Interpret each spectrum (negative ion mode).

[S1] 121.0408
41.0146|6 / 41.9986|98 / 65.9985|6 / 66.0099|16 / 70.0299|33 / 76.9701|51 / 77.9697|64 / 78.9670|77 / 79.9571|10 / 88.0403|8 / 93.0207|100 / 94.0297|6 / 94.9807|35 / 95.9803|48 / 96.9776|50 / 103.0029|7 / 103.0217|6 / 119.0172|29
Low-mass fragments fit 94.0297 C5H4NO-. The spectrum may be mixed. RT 380 s. Energy setting: 30.

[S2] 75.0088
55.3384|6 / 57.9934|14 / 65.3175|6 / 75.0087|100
Ion formula probably C2H3O3-. A better scan would help confirm this. The spectrum may be mixed. RT 376 s. Energy setting: 30.

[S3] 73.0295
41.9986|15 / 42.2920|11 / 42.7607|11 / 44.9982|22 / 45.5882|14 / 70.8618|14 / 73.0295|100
Ion C3H5O2-, likely [M-H]- of C3H6O2; structure open. The spectrum may be mixed. RT 373 s. Energy setting: 30.

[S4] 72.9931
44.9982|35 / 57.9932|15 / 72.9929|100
Ion C2HO3-, likely [M-H]- of C2H2O3; structure open. Estimated probability 0.97. The spectrum may be mixed. RT 358 s. Energy setting: 30.
Ranked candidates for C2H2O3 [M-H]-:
  glyoxylate, O=CC(=O)O (0.19)
  3-hydroxyoxiran-2-one, O=C1OC1O (0.05)
  2,4-dioxabicyclo[1.1.0]butan-1-ol, OC12OC1O2 (0.05)
  dioxet-3-ol, Oc1coo1 (0.03)
  none of these (0.68)
Fragment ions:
  44.9982: CHO2- loss of CO
  72.9929: precursor

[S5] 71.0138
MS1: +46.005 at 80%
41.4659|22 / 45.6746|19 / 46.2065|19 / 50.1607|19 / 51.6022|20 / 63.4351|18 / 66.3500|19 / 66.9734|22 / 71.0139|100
Composition C3H3O2-; not identified further. May be an in-source fragment. Much of the strong signal is not assigned to this ion. RT 382 s. Energy setting: 30.

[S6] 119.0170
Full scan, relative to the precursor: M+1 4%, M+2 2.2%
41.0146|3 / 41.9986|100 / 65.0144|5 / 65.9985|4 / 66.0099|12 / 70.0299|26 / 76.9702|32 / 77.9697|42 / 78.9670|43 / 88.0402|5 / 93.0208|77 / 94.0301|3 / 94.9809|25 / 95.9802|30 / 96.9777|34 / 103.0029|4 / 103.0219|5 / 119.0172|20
Neutral losses: C3H6 to 76.9702. RT 370 s. Energy setting: 30.

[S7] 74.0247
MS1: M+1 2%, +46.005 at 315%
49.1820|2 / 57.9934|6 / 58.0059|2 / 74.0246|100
Tentatively Acetohydroxamic acid, CC(=O)NO or a related isomer (C2H5NO2, [M-H]-). Estimated probability 0.51. RT 369 s. Energy setting: 30.
Ranked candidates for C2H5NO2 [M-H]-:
  Acetohydroxamic acid, CC(=O)NO (0.24)
  none of these (0.76)
Fragment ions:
  57.9934: CNO2- loss of CH4
  74.0246: precursor

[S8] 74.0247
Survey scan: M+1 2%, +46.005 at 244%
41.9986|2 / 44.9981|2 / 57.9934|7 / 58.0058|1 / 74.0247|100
Ion C2H4NO2-, likely [M-H]- of C2H5NO2; structure open. Class: Carboxylic acids and derivatives. Estimated probability 0.99. RT 358 s. Energy setting: 30.
Ranked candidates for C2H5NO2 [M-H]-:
  Acetohydroxamic acid, CC(=O)NO (0.42)
  Glycine, NCC(=O)O (0.05)
  none of these (0.53)
Fragment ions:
  41.9986: CNO- loss of CH4O
  44.9981: CHO2- loss of CH3N
  57.9934: CNO2- loss of CH4
  74.0247: precursor

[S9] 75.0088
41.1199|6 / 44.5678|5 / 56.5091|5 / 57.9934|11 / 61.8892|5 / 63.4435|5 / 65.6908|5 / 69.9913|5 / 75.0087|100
Ion formula probably C2H3O3-. The spectrum may be mixed. RT 383 s. Energy setting: 30.

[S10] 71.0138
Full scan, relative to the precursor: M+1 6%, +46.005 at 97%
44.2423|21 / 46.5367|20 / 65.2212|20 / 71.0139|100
Composition C3H3O2-; not identified further. May be an in-source fragment. RT 367 s. Energy setting: 30.

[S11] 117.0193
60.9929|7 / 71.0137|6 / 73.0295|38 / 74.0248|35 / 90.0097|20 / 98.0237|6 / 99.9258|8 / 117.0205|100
Composition C4H5O4-; not identified further. The spectrum may be mixed. RT 357 s. Energy setting: 30.

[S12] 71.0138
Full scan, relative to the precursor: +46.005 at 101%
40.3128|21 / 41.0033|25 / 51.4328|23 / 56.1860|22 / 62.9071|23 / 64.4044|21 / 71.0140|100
Ion formula probably C3H3O2-. May be an in-source fragment. RT 376 s. Energy setting: 30.

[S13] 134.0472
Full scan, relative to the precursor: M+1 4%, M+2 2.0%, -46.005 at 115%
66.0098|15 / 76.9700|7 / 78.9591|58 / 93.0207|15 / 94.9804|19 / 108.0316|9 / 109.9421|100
Ion formula probably C5H4N5-. Much of the strong signal is not assigned to this ion. RT 373 s. Energy setting: 30.

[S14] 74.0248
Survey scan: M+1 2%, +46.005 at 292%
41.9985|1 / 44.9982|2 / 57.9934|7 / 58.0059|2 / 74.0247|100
Ion C2H4NO2-, likely [M-H]- of C2H5NO2; structure open. Class: Carboxylic acids and derivatives. Estimated probability 0.99. RT 380 s. Energy setting: 30.
Ranked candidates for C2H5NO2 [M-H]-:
  Acetohydroxamic acid, CC(=O)NO (0.42)
  Glycine, NCC(=O)O (0.05)
  none of these (0.53)
Fragment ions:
  41.9985: CNO- loss of CH4O
  44.9982: CHO2- loss of CH3N
  57.9934: CNO2- loss of CH4
  74.0247: precursor

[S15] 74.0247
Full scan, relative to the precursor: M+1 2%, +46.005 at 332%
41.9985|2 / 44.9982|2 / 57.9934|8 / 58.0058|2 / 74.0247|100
Ion C2H4NO2-, likely [M-H]- of C2H5NO2; structure open. Estimated probability 0.99. RT 385 s. Energy setting: 30.
Ranked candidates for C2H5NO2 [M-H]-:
  Acetohydroxamic acid, CC(=O)NO (0.42)
  Glycine, NCC(=O)O (0.05)
  none of these (0.53)
Fragment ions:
  41.9985: CNO- loss of CH4O
  44.9982: CHO2- loss of CH3N
  57.9934: CNO2- loss of CH4
  74.0247: precursor

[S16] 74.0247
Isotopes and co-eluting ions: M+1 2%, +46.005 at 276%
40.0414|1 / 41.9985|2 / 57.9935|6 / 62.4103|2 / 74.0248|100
Composition C2H4NO2-; not identified further. Estimated probability 0.99. RT 374 s. Energy setting: 30.
Fragment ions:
  41.9985: CNO- loss of CH4O
  57.9935: CNO2- loss of CH4
  74.0248: precursor

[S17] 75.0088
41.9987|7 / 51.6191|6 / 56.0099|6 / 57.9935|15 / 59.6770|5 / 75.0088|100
Ion formula probably C2H3O3-. The spectrum may be mixed. RT 359 s. Energy setting: 30.

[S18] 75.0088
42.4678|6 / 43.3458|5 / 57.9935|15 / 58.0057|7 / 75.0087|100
Ion formula probably C2H3O3-. A better scan would help confirm this. The spectrum may be mixed. RT 371 s. Energy setting: 30.

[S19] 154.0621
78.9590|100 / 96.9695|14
Ion formula probably C6H8N3O2-. Much of the strong signal is not assigned to this ion. The spectrum may be mixed. RT 384 s. Energy setting: 30.

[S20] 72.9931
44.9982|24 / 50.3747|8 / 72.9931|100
[M-H]- of C2H2O3; best candidate, uncertain: glyoxylate, O=CC(=O)O. A better scan would help confirm this. Estimated probability 0.58. The spectrum may be mixed. RT 384 s. Energy setting: 30.
Ranked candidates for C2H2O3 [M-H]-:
  glyoxylate, O=CC(=O)O (0.58)
  3-hydroxyoxiran-2-one, O=C1OC1O (0.05)
  2,4-dioxabicyclo[1.1.0]butan-1-ol, OC12OC1O2 (0.05)
  dioxet-3-ol, Oc1coo1 (0.03)
  none of these (0.29)
Fragment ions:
  44.9982: CHO2- loss of CO
  72.9931: precursor

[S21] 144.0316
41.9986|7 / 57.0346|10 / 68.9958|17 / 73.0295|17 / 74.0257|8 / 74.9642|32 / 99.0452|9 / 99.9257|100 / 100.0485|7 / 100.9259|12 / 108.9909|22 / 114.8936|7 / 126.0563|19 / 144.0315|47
Ion formula probably C6H2N5-. The call may need more than this one scan. Much of the strong signal is not assigned to this ion. The spectrum may be mixed. RT 360 s. Energy setting: 30.

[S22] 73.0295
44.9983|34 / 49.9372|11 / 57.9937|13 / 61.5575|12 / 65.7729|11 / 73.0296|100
Composition C3H5O2-; not identified further. The spectrum may be mixed. RT 379 s. Energy setting: 30.

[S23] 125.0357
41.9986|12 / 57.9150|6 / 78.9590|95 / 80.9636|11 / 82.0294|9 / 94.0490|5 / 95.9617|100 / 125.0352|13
Composition C5H5N2O2-; not identified further. A better scan would help confirm this. Much of the strong signal is not assigned to this ion. The spectrum may be mixed. RT 368 s. Energy setting: 30.

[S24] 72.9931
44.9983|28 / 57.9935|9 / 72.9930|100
Ion C2HO3-, likely [M-H]- of C2H2O3; structure open. Estimated probability 0.98. The spectrum may be mixed. RT 378 s. Energy setting: 30.
Ranked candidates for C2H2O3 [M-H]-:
  glyoxylate, O=CC(=O)O (0.37)
  3-hydroxyoxiran-2-one, O=C1OC1O (0.05)
  2,4-dioxabicyclo[1.1.0]butan-1-ol, OC12OC1O2 (0.05)
  dioxet-3-ol, Oc1coo1 (0.03)
  none of these (0.50)
Fragment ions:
  44.9983: CHO2- loss of CO
  72.9930: precursor

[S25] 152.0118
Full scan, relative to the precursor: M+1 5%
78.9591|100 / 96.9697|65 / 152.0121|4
Ion C3H7NO4P-, likely [M-H]- of C3H8NO4P; structure open. Estimated probability 0.87. RT 366 s. Energy setting: 30.
Fragment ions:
  78.9591: O3P- loss of C3H7NO
  96.9697: H2O4P- loss of C3H5N
  152.0121: precursor

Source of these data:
Instrument: Thermo Orbitrap Exploris 120
Run type: pooled QC
Sample metadata: chromatography: HILIC; ACQUITY UPLC BEH Amide (150 x 2.1 mm, 1.7 μm); material: Tumor cells
Title: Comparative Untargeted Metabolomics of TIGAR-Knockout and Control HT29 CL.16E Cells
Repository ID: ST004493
